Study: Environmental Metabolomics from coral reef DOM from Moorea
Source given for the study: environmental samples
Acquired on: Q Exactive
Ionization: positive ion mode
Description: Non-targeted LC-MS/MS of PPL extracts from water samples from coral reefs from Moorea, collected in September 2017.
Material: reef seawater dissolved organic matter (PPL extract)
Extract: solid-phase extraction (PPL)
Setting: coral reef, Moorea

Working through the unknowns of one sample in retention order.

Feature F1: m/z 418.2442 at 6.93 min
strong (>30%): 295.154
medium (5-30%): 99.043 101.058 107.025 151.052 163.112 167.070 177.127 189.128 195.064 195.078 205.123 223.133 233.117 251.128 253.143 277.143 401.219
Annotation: Composition C20H36NO8+; not identified further. This scan alone may not settle the call.

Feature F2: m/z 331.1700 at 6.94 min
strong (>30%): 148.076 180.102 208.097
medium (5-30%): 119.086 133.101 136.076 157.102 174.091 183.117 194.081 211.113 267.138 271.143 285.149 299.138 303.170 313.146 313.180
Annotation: Fragments with one fitting formula: 157.102 C12H13+, 136.076 C8H10NO+, 133.101 C10H13+, 119.086 C9H11+. Formula: undetermined. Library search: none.

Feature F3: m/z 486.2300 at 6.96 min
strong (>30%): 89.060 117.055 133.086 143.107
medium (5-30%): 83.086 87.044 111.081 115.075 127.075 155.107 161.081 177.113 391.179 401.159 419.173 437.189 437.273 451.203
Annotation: Fragments with one fitting formula: 161.081 C7H13O4+, 155.107 C9H15O2+, 143.107 C8H15O2+, 133.086 C6H13O3+, 127.075 C7H11O2+, 117.055 C5H9O3+, 115.075 C6H11O2+, 111.081 C7H11O+, 89.060 C4H9O2+, 87.044 C4H7O2+, 83.086 C6H11+. Often a marker: 133.086 (polyethylene glycol unit), 89.060 (polyethylene glycol unit); isomers are possible. Formula candidates: C18H36N3O12+ (score 0.29, explains 82%). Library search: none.

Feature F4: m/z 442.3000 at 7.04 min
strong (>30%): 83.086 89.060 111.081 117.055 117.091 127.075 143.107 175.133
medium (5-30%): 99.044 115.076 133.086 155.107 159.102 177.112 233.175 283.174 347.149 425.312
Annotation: Likely formula C20H40O9 ([M+NH4]+, ion C20H44NO9+). Estimated probability 0.86.
Annotated peaks: m/z 83.086 C6H11+; m/z 89.060 C4H9O2+; m/z 99.044 C5H7O2+; m/z 111.081 C7H11O+; m/z 115.076 C6H11O2+; m/z 117.055 C5H9O3+; m/z 117.091 C6H13O2+; m/z 127.075 C7H11O2+; m/z 133.086 C6H13O3+; m/z 143.107 C8H15O2+; m/z 155.107 C9H15O2+; m/z 159.102 C8H15O3+; m/z 175.133 C9H19O3+; m/z 177.112 C8H17O4+; m/z 233.175 C12H25O4+

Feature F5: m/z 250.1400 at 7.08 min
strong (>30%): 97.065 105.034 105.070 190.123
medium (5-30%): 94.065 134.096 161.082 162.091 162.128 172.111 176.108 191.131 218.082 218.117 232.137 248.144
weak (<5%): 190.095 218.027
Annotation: Fragments with one fitting formula: 97.065 C6H9O+, 94.065 C6H8N+. Formula: undetermined. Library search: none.

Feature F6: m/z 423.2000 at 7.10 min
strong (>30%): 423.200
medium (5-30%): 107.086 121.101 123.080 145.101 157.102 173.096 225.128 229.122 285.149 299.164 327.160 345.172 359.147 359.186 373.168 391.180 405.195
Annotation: Tentative composition C22H31O8+. Estimated probability 0.53.
Annotated peaks: m/z 107.086 C8H11+; m/z 121.101 C9H13+; m/z 123.080 C8H11O+; m/z 145.101 C11H13+; m/z 157.102 C12H13+; m/z 173.096 C12H13O+; m/z 225.128 C16H17O+; m/z 229.122 C15H17O2+; m/z 285.149 C18H21O3+; m/z 299.164 C19H23O3+; m/z 327.160 C20H23O4+ (loss of C2H8O4); m/z 359.186 C21H27O5+ (loss of CH2O2 + H2O); m/z 423.200 precursor

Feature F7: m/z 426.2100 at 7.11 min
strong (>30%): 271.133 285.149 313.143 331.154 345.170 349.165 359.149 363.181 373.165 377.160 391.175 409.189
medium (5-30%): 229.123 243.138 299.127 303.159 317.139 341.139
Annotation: Formula: undetermined. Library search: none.

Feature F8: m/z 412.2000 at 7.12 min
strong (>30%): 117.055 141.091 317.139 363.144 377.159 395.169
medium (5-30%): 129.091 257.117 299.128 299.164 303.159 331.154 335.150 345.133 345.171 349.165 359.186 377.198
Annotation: Fragments with one fitting formula: 141.091 C8H13O2+, 129.091 C7H13O2+, 117.055 C5H9O3+. Formula: undetermined. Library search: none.

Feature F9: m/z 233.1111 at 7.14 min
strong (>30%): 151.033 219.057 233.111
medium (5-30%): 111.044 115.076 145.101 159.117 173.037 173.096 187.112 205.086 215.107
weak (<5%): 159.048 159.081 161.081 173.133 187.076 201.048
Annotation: Tentatively N-Cyclohexyl-1,3-benzothiazol-2-amine, c1ccc2sc(NC3CCCCC3)nc2c1 or a related isomer (C13H16N2S, [M+H]+).

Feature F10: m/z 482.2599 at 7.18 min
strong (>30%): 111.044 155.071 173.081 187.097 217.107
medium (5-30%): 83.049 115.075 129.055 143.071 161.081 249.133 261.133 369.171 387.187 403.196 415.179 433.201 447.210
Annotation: Likely formula C21H36O11 ([M+NH4]+, ion C21H40NO11+). Estimated probability 0.88.
Annotated peaks: m/z 83.049 C5H7O+; m/z 111.044 C6H7O2+; m/z 115.075 C6H11O2+; m/z 129.055 C6H9O3+; m/z 143.071 C7H11O3+; m/z 155.071 C8H11O3+; m/z 161.081 C7H13O4+; m/z 173.081 C8H13O4+; m/z 187.097 C9H15O4+; m/z 217.107 C10H17O5+; m/z 249.133 C11H21O6+; m/z 261.133 C12H21O6+; m/z 387.187 C15H31O11+ (loss of C6H9N); m/z 403.196 C19H31O9+ (loss of C2H9NO2)

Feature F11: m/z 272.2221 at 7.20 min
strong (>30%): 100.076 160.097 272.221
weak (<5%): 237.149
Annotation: Likely formula C15H29NO3 ([M+H]+, ion C15H30NO3+). This scan alone may not settle the call. Estimated probability 0.89.
Annotated peaks: m/z 100.076 C5H10NO+; m/z 160.097 C7H14NO3+; m/z 272.221 precursor

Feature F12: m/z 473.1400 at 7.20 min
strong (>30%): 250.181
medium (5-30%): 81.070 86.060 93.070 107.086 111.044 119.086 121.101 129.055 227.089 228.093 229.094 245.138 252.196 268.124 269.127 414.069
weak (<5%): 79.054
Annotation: Fragments with one fitting formula: 129.055 C6H9O3+, 121.101 C9H13+, 119.086 C9H11+, 111.044 C6H7O2+, 107.086 C8H11+, 93.070 C7H9+, 86.060 C4H8NO+, 81.070 C6H9+. Formula: undetermined. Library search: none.

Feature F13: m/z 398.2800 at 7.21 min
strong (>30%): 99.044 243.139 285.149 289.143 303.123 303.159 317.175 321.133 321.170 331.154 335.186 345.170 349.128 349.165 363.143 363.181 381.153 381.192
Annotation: Fragments with one fitting formula: 99.044 C5H7O2+. Formula: undetermined. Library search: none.

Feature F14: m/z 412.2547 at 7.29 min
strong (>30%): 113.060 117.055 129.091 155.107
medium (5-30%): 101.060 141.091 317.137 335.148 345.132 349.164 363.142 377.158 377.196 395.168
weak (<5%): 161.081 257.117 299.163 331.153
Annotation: Likely formula C18H34O9 ([M+NH4]+, ion C18H38NO9+). Estimated probability 0.89.
Annotated peaks: m/z 101.060 C5H9O2+; m/z 113.060 C6H9O2+; m/z 117.055 C5H9O3+; m/z 129.091 C7H13O2+; m/z 141.091 C8H13O2+; m/z 155.107 C9H15O2+; m/z 161.081 C7H13O4+

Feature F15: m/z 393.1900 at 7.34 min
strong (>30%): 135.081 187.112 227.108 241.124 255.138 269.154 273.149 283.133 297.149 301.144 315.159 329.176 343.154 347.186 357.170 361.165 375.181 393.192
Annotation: Likely formula C21H28O7 ([M+H]+, ion C21H29O7+). Estimated probability 0.75.
Annotated peaks: m/z 135.081 C9H11O+; m/z 187.112 C13H15O+; m/z 227.108 C15H15O2+; m/z 241.124 C16H17O2+; m/z 255.138 C17H19O2+; m/z 269.154 C18H21O2+; m/z 273.149 C17H21O3+; m/z 283.133 C18H19O3+; m/z 297.149 C19H21O3+ (loss of C2H8O4); m/z 301.144 C18H21O4+ (loss of C3H8O3); m/z 315.159 C19H23O4+ (loss of C2H6O3); m/z 329.176 C20H25O4+ (loss of CH2O2 + H2O); m/z 343.154 C20H23O5+ (loss of CH6O2); m/z 347.186 C20H27O5+ (loss of CH2O2); m/z 357.170 C21H25O5+ (loss of 2 H2O); m/z 361.165 C20H25O6+ (loss of CH4O); m/z 375.181 C21H27O6+ (loss of H2O); m/z 393.192 precursor
